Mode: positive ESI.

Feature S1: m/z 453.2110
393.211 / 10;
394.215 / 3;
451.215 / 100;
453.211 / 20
Tentative composition C18H38KO10+. This ion alone may not settle the call. Some main peaks are unassigned, so the spectrum may be mixed. Eluted at 2.6 min.

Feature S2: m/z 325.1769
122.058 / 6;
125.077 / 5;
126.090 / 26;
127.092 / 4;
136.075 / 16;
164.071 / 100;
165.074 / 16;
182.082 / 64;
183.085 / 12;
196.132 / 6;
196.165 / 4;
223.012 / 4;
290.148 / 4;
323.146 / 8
Tentative composition C16H25N2O5+. A better scan would help confirm this. (p = 0.51). Eluted at 2.8 min.
Peak assignments: 196.132 = C11H18NO2+ | 164.071 = C9H10NO2+ | 136.075 = C8H10NO+ | 126.090 = C7H12NO+

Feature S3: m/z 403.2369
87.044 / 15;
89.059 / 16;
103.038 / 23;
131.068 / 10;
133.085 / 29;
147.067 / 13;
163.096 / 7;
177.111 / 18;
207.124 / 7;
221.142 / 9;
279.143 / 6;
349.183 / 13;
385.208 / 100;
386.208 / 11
Probably not a sample metabolite as such: magnesium adduct ion, MgC14H36N4O6Na+. (p = 0.73). Eluted at 2.5 min.

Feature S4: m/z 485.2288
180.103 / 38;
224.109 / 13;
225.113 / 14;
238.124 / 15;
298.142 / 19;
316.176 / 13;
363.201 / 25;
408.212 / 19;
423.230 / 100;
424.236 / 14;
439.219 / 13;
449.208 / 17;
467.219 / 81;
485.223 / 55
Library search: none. No confident formula. Neutral losses: H2O to 467.219, 2 H2O to 449.208. Eluted at 2.7 min.

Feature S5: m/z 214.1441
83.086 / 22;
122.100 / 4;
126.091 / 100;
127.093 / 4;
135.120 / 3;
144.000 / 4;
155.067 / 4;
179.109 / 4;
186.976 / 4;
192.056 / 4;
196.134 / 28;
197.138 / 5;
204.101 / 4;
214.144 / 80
Likely formula C11H19NO3 ([M+H]+, ion C11H20NO3+). A better scan would help confirm this. (p = 0.91). Eluted at 2.7 min.
Peak assignments: 214.144 = precursor | 196.134 = C11H18NO2+ | 126.091 = C7H12NO+ | 83.086 = C6H11+

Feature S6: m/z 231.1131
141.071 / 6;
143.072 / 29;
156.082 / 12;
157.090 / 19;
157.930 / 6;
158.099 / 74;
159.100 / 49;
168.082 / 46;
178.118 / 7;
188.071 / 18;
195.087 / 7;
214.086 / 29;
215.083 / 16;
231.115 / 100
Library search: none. No confident formula. Neutral losses: NH3 to 214.086, C2H5NO2 to 156.082. Eluted at 2.2 min.

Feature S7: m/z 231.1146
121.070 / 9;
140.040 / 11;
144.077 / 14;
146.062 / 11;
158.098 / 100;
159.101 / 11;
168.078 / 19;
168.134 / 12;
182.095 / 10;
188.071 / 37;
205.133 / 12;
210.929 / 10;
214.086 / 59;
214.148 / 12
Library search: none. No confident formula. Eluted at 2.4 min.

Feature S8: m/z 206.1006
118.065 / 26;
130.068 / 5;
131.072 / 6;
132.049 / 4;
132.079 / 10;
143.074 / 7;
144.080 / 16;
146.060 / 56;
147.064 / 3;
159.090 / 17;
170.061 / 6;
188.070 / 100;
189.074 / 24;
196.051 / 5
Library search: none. No confident formula. By mass alone: 144.080 C10H10N+, 118.065 C8H8N+. Eluted at 1.5 min.

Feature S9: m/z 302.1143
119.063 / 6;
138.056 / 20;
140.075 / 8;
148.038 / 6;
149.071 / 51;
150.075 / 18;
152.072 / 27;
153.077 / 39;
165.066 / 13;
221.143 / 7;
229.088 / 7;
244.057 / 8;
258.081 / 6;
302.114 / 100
Tentative composition C15H16N3O4+. A better scan would help confirm this. Eluted at 2.8 min.

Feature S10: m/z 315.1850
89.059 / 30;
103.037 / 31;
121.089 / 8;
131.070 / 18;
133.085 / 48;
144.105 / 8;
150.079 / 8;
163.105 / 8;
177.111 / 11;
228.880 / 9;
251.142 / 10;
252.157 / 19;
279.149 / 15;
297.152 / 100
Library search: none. No confident formula. By mass alone: 89.059 C4H9O2+. Often a marker: 89.059 (polyethylene glycol unit); isomers are possible. Eluted at 2.2 min.

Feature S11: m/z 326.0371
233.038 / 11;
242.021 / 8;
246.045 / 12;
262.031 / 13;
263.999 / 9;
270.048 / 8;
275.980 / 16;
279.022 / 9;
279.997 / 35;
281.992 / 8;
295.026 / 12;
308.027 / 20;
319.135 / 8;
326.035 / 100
Tentative composition C11H12N5O3S2+. A better scan would help confirm this. Eluted at 2.0 min.

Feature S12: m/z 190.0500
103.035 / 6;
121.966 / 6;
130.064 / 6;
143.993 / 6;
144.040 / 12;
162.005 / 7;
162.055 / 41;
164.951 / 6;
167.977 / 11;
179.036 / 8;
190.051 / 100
Composition C10H8NO3+; not identified further. A better scan would help confirm this. Eluted at 1.8 min.

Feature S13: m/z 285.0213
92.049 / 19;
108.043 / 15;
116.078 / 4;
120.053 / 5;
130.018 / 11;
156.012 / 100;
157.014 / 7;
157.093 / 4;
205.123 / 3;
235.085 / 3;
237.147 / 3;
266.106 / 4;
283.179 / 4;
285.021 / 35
[M+H]+ of C10H9ClN4O2S, probably Sulfachloropyridazine, Nc1ccc(S(=O)(=O)Nc2ccc(Cl)nn2)cc1. (p = 0.87). Eluted at 2.7 min.
Peak assignments: 285.021 = precursor | 156.012 = C6H6NO2S+ (piece *S(=O)(=O)c1ccc(N)cc1) | 108.043 = C6H6NO+ | 92.049 = C6H6N+ (piece *c1ccc(N)cc1)
Ranked candidates for C10H9ClN4O2S [M+H]+: 0.87 Sulfachloropyridazine, Nc1ccc(S(=O)(=O)Nc2ccc(Cl)nn2)cc1 | 0.04 Sulfaclozine, Nc1ccc(S(=O)(=O)Nc2cncc(Cl)n2)cc1 | 0.09 none of these

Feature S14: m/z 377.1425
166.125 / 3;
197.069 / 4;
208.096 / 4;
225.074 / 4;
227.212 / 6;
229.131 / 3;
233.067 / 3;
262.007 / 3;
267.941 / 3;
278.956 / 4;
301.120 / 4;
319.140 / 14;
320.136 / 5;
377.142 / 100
Tentative composition C14H26NaO10+. A better scan would help confirm this. Eluted at 2.4 min.

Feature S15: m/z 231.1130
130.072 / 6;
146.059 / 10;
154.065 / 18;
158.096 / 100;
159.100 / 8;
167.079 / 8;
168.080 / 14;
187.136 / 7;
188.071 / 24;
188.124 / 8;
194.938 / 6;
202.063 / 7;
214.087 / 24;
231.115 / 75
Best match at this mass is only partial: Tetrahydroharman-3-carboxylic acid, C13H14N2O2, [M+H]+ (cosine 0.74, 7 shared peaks). Formula candidates: C13H15N2O2+, score 0.92. If right, neutral C13H14N2O2, [M+H]+. Under C13H15N2O2+: fragment formulas: 214.087 C13H12NO2+, 188.071 C11H10NO2+, 168.080 C12H10N+, 158.096 C11H12N+, 154.065 C11H8N+, 146.059 C9H8NO+. Neutral losses: NH3 to 214.087. Eluted at 2.2 min.

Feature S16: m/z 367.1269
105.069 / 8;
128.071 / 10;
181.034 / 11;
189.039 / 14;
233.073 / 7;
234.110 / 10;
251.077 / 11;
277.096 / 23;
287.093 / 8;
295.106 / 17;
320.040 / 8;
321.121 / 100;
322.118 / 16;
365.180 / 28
Tentative composition C20H19N2O5+. A better scan would help confirm this. (p = 0.82). Eluted at 2.1 min.
Peak assignments: 321.121 = C19H17N2O3+ | 295.106 = C17H15N2O3+ | 277.096 = C17H13N2O2+ | 251.077 = C12H13NO5+• | 128.071 = C6H10NO2+ | 105.069 = C8H9+

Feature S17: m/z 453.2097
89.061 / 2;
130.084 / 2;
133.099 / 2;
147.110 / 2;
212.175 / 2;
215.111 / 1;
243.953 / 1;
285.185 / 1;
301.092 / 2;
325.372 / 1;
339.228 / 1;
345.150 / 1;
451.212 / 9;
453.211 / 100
Tentative composition C18H38KO10+. This ion alone may not settle the call. Eluted at 2.6 min.

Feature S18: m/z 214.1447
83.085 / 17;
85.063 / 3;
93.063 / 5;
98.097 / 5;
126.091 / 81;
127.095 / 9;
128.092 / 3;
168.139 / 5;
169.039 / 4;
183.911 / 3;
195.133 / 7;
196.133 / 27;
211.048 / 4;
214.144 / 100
Likely formula C11H19NO3 ([M+H]+, ion C11H20NO3+). A better scan would help confirm this. (p = 0.87). Eluted at 2.7 min.
Peak assignments: 214.144 = precursor | 196.133 = C11H18NO2+ | 126.091 = C7H12NO+ | 98.097 = C6H12N+ | 83.085 = C6H11+

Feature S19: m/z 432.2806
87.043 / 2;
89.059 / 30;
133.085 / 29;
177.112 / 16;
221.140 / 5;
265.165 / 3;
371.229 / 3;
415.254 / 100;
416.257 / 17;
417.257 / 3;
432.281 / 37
[M+NH4]+ of C18H38O10, probably Nonaethylene glycol, OCCOCCOCCOCCOCCOCCOCCOCCOCCO. (p = 0.87). Eluted at 2.6 min.
Peak assignments: 432.281 = precursor | 415.254 = C18H39O10+ | 177.112 = C8H17O4+ (piece *CCOCCOCCOCCO) | 133.085 = C6H13O3+ (piece *CCOCCOCCO) | 89.059 = C4H9O2+ (piece *CCOCCO)
Ranked candidates for C18H38O10 [M+NH4]+: 0.87 Nonaethylene glycol, OCCOCCOCCOCCOCCOCCOCCOCCOCCO | 0.13 none of these

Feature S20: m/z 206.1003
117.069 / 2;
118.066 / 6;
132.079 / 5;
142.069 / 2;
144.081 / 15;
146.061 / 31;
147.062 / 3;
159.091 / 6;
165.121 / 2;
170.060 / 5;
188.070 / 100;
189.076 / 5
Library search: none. No confident formula. By mass alone: 144.081 C10H10N+, 118.066 C8H8N+. Eluted at 1.5 min.

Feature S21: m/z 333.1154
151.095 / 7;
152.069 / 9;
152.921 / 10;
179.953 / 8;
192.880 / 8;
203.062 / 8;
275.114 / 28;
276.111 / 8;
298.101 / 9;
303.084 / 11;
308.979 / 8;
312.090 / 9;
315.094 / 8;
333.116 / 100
Tentative composition C12H22NaO9+. A better scan would help confirm this. Eluted at 2.2 min.

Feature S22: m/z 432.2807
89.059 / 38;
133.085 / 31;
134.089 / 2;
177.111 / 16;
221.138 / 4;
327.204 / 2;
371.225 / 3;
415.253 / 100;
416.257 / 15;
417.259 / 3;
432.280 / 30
[M+NH4]+ of C18H38O10, probably Nonaethylene glycol, OCCOCCOCCOCCOCCOCCOCCOCCOCCO. Likely class: Organooxygen compounds. (p = 0.87). Eluted at 2.6 min.
Peak assignments: 432.280 = precursor | 415.253 = C18H39O10+ | 221.138 = C10H21O5+ (piece *CCOCCOCCOCCOCCO) | 177.111 = C8H17O4+ (piece *CCOCCOCCOCCO) | 133.085 = C6H13O3+ (piece *CCOCCOCCO) | 89.059 = C4H9O2+ (piece *CCOCCO)
Ranked candidates for C18H38O10 [M+NH4]+: 0.87 Nonaethylene glycol, OCCOCCOCCOCCOCCOCCOCCOCCOCCO | 0.13 none of these

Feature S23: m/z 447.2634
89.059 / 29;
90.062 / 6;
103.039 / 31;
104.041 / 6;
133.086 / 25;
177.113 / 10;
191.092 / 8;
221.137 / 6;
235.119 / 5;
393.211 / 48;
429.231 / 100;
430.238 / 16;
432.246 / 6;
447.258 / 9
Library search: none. No confident formula. By mass alone: 133.086 C6H13O3+, 103.039 C4H7O3+, 89.059 C4H9O2+. Often a marker: 133.086 (polyethylene glycol unit), 89.059 (polyethylene glycol unit); isomers are possible. Eluted at 2.6 min.

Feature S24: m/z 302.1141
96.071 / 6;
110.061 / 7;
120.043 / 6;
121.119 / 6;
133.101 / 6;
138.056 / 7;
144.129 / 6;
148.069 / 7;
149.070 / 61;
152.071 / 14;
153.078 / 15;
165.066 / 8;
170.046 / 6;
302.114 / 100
Tentative composition C15H16N3O4+. (p = 0.58). Eluted at 2.7 min.
Peak assignments: 302.114 = precursor | 165.066 = C8H9N2O2+ | 153.078 = C8H11NO2+• | 152.071 = C8H10NO2+ | 149.070 = C8H9N2O+ | 138.056 = C7H8NO2+ | 133.101 = C10H13+

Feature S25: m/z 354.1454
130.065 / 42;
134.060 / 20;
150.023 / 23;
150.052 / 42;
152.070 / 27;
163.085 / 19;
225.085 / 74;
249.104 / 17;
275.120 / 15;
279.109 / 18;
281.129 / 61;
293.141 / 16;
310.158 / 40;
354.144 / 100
Tentative composition C19H20N3O4+. A better scan would help confirm this. Eluted at 2.6 min.

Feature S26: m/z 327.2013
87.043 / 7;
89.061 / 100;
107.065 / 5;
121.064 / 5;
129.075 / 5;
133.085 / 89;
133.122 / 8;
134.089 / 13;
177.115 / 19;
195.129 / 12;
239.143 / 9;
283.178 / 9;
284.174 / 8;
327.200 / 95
Composition C14H31O8+; not identified further. A better scan would help confirm this. Eluted at 2.3 min.

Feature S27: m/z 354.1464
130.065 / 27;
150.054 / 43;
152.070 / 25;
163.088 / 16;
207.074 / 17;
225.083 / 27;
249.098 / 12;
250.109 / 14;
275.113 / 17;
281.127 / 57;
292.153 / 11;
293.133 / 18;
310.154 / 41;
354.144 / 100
Tentative composition C19H20N3O4+. A better scan would help confirm this. Eluted at 2.6 min.

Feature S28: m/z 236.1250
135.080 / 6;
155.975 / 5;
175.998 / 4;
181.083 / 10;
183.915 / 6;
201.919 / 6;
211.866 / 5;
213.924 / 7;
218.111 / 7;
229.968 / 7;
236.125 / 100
Composition C11H19NNaO3+; not identified further. This ion alone may not settle the call. Eluted at 2.7 min.

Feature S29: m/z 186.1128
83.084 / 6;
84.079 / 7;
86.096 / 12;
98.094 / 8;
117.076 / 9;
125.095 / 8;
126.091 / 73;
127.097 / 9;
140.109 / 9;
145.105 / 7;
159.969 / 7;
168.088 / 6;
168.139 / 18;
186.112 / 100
Likely formula C9H15NO3 ([M+H]+, ion C9H16NO3+). (p = 0.88). Eluted at 2.7 min.
Peak assignments: 186.112 = precursor | 126.091 = C7H12NO+ | 125.095 = C8H13O+ | 86.096 = C5H12N+ | 83.084 = C6H11+

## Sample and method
Species: Homo sapiens
Mass spectrometer: maXis impact HD
Material: stool (fecal swab)
Method: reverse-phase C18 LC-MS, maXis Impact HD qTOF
Extract: 90% ethanol-water
Dataset: American Gut Phase 1 - Metabolomics
